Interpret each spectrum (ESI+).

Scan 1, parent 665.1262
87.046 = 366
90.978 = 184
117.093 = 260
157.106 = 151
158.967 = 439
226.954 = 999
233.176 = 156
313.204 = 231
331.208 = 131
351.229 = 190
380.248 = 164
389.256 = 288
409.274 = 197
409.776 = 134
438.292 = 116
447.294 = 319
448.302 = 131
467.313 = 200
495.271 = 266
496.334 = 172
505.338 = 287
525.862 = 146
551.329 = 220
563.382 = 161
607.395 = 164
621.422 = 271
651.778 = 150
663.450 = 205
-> Low-mass fragments fit 117.093 C6H13O2+, 87.046 C4H7O2+. Elutes at 11.5 min.

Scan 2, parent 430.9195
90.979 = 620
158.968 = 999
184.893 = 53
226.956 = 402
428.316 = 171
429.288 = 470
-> Likely salt cluster ion: C6H6O12Na7+. (p = 0.84). Elutes at 11.0 min.

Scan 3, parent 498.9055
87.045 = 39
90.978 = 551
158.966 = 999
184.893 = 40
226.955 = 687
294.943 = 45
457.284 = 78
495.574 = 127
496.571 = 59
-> Likely salt cluster ion: C7H3O10F6Na6+. (p = 0.96). Elutes at 11.7 min.

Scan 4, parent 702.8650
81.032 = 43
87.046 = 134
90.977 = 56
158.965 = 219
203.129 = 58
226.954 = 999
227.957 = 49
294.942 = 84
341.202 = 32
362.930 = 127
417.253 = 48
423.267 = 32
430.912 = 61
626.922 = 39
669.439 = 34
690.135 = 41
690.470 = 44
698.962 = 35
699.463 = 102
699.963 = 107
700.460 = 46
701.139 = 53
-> Likely salt cluster ion: C7H14O21P2Na9+. (p = 0.82). Elutes at 11.9 min.

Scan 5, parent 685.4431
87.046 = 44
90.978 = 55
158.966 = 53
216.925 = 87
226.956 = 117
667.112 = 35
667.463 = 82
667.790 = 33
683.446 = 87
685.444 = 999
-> Tentative composition C42H63NaO4P+. Another ion of the same compound would help confirm this. Elutes at 11.6 min.

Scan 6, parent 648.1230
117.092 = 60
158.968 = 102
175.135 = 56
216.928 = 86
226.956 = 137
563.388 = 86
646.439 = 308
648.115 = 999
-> Likely inorganic or metal-containing ion. (p = 0.80). Elutes at 11.1 min.

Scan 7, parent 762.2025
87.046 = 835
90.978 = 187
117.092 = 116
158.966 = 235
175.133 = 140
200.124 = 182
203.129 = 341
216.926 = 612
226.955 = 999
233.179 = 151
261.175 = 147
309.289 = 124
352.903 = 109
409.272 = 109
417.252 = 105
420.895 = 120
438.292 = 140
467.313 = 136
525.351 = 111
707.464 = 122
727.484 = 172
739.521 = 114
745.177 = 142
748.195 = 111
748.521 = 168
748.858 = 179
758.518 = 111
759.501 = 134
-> Precursor loses NH3 to 745.177. Low-mass fragments fit 87.046 C4H7O2+. Elutes at 11.1 min.

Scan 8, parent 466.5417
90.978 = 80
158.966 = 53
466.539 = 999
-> Tentative composition C32H68N+. This scan alone may not settle the call. Elutes at 11.4 min.

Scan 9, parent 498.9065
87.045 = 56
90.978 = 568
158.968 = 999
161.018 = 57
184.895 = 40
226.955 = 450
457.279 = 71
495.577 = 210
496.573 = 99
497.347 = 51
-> Likely salt cluster ion: C7H3O10F6Na6+. (p = 0.96). Elutes at 11.2 min.

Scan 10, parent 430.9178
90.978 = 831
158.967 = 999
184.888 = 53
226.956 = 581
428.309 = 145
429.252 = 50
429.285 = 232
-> Likely salt cluster ion: C6H6O12Na7+. (p = 0.84). Elutes at 11.5 min.

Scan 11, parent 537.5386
281.299 = 167 [C18H37N2+]
282.282 = 999 [C18H36NO+]
283.287 = 194
284.287 = 23
299.311 = 209 [C18H39N2O+]
300.314 = 53
537.542 = 32 [C34H69N2O2+ (precursor)]
-> [M+H]+ of C34H68N2O2; a weak lead is N-[2-(hexadecanoylamino)ethyl]hexadecanamide, CCCCCCCCCCCCCCCC(=O)NCCNC(=O)CCCCCCCCCCCCCCC or something close to it. (p = 0.68). Elutes at 11.6 min.
Chance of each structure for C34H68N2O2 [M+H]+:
- N-[2-(hexadecanoylamino)ethyl]hexadecanamide, CCCCCCCCCCCCCCCC(=O)NCCNC(=O)CCCCCCCCCCCCCCC (68%)
- not listed (32%)

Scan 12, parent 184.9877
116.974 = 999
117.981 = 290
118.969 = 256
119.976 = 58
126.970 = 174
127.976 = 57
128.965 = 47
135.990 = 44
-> Likely inorganic or metal-containing ion. (p = 0.80). Elutes at 11.9 min.

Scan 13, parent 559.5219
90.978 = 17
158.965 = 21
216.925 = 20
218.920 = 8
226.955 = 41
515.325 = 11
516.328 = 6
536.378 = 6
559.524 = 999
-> The ion is C34H68N2NaO2+. Another ion of the same compound would help confirm this. Elutes at 11.6 min.

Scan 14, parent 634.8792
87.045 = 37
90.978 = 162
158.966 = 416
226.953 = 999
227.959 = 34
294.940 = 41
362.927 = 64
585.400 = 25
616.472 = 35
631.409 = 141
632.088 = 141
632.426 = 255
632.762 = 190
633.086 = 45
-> Likely inorganic or metal-containing ion. (p = 0.80). Elutes at 11.9 min.

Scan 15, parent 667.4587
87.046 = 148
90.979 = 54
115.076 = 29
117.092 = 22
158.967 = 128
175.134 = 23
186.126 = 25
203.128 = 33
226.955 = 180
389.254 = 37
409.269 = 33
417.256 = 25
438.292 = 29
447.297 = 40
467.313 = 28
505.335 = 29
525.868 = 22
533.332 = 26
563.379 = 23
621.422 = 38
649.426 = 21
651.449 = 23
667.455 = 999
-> Precursor loses C2H6O to 621.422. Low-mass fragments fit 87.046 C4H7O2+. Elutes at 11.4 min.

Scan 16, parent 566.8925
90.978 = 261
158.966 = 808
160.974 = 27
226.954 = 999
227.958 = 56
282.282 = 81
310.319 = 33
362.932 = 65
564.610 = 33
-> Likely inorganic or metal-containing ion. (p = 0.80). Elutes at 11.7 min.

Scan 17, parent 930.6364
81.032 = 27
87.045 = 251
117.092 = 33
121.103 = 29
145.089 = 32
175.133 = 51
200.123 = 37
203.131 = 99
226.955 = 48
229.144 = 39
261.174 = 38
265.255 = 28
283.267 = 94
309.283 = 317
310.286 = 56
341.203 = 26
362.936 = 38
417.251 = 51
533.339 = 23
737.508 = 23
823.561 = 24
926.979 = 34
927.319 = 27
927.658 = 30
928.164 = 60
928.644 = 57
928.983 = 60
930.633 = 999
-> Low-mass fragments fit 121.103 C9H13+, 87.045 C4H7O2+. Elutes at 11.0 min.

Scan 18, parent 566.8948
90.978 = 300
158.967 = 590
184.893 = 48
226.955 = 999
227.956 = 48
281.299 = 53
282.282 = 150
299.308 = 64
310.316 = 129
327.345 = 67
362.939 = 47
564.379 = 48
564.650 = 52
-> Likely inorganic or metal-containing ion. (p = 0.80). Elutes at 11.0 min.

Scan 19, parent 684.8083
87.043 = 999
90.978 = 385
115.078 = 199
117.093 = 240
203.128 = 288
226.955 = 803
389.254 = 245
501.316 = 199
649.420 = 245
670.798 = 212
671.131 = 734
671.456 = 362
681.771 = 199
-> Likely inorganic or metal-containing ion. This scan alone may not settle the call. (p = 0.78). Elutes at 11.7 min.

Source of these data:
Species: Mus musculus
Mass spectrometer: maXis
Preparation in this study: C18 reversed-phase UHPLC, Bruker maXis Impact QTOF, positive polarity LC-MS/MS.
Study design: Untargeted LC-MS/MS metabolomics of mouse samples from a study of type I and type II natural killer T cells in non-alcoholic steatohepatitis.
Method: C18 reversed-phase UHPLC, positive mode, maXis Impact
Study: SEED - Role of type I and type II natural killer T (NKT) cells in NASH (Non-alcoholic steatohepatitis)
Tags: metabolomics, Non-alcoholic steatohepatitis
